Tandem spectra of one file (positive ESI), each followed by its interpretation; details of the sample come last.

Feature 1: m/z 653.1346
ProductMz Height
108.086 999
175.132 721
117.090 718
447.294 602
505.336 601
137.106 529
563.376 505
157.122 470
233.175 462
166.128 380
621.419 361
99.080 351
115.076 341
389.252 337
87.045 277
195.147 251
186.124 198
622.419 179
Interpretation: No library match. Formula: undetermined. By mass alone: 115.076 C6H11O2+, 87.045 C4H7O2+. tR 694 s.

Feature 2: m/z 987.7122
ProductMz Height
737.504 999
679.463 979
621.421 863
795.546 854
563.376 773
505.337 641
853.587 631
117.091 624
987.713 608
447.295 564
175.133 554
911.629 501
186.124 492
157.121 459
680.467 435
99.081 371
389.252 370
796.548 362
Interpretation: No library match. Formula: undetermined. By mass alone: 99.081 C6H11O+. tR 697 s.

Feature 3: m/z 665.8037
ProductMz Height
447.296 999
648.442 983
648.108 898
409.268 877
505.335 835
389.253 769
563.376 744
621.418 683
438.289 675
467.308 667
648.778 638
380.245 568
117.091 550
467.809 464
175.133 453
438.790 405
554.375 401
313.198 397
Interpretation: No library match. Formula: undetermined. Losses from the precursor: NH3 to 648.778. By mass alone: 117.091 C6H13O2+. tR 687 s.

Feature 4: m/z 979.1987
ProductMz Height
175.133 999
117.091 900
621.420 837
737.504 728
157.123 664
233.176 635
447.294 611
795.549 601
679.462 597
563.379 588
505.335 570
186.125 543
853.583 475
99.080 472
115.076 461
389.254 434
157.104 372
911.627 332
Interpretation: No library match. Formula: undetermined. By mass alone: 157.123 C9H17O2+, 115.076 C6H11O2+. tR 701 s.

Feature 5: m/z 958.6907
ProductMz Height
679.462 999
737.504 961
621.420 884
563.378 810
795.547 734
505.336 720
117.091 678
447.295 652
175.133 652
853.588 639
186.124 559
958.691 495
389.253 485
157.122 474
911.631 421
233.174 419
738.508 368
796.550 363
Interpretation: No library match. Formula: undetermined. tR 679 s.

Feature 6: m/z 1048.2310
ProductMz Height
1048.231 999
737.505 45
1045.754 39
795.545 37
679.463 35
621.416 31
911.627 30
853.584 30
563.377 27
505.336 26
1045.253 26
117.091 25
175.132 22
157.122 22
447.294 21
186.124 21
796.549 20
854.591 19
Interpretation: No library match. Formula: undetermined. By mass alone: 117.091 C6H13O2+. tR 732 s.

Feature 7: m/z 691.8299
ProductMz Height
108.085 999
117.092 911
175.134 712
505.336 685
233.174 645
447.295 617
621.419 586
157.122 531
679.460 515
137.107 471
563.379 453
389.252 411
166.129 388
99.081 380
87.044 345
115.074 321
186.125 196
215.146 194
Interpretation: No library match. Formula: undetermined. By mass alone: 137.107 C8H13N2+, 117.092 C6H13O2+, 99.081 C6H11O+, 87.044 C4H7O2+. tR 733 s.

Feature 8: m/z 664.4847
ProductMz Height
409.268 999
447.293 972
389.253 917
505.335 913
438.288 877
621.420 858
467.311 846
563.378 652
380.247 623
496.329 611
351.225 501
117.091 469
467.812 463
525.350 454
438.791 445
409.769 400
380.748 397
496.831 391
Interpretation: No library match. Formula: undetermined. tR 687 s.

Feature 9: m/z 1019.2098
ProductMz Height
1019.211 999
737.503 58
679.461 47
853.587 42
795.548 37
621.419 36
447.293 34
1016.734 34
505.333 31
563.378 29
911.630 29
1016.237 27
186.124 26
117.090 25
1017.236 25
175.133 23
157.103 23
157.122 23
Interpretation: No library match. Formula: undetermined. By mass alone: 157.122 C9H17O2+. tR 709 s.

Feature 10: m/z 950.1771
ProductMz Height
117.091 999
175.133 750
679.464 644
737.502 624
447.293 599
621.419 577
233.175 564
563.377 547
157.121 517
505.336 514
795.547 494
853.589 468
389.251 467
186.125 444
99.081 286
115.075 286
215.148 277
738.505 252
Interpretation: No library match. Formula: undetermined. By mass alone: 99.081 C6H11O+. tR 678 s.

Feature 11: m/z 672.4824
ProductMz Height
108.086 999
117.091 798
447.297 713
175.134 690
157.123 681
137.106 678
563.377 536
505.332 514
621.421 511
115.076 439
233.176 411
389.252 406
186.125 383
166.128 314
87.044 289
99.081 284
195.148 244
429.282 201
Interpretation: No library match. Formula: undetermined. By mass alone: 115.076 C6H11O2+, 87.044 C4H7O2+. tR 712 s.

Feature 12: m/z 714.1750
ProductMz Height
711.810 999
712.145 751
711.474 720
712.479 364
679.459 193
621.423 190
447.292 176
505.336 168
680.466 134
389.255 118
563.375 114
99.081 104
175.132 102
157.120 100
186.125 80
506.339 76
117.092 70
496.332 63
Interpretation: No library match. Formula: undetermined. By mass alone: 117.092 C6H13O2+, 99.081 C6H11O+. tR 732 s.

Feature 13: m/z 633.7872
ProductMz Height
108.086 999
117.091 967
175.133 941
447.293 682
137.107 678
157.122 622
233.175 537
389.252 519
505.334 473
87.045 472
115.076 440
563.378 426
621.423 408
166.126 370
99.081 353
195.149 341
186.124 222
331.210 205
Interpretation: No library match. Formula: undetermined. By mass alone: 137.107 C8H13N2+, 115.076 C6H11O2+, 99.081 C6H11O+, 87.045 C4H7O2+. tR 676 s.

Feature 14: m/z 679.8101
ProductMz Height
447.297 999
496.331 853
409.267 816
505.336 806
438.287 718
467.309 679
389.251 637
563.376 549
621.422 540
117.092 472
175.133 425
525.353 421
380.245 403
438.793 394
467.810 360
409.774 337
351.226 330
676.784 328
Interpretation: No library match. Formula: undetermined. tR 704 s.

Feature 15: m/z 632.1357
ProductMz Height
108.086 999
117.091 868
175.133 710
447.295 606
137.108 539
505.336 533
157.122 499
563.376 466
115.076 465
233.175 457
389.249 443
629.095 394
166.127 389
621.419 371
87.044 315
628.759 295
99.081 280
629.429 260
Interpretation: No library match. Formula: undetermined. By mass alone: 137.108 C8H13N2+, 115.076 C6H11O2+, 99.081 C6H11O+, 87.044 C4H7O2+. tR 681 s.

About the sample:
Source given for the study: food metagenome
Instrument: maXis
Preparation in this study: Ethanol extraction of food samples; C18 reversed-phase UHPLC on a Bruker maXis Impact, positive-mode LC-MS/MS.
Extract: ethanol
Method: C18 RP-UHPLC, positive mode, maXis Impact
Material: primate browse biscuit 57
Food group: Grain_mixtures_zoo_foods_corn_base
Dataset: GFOP - Food - Plate15 grain
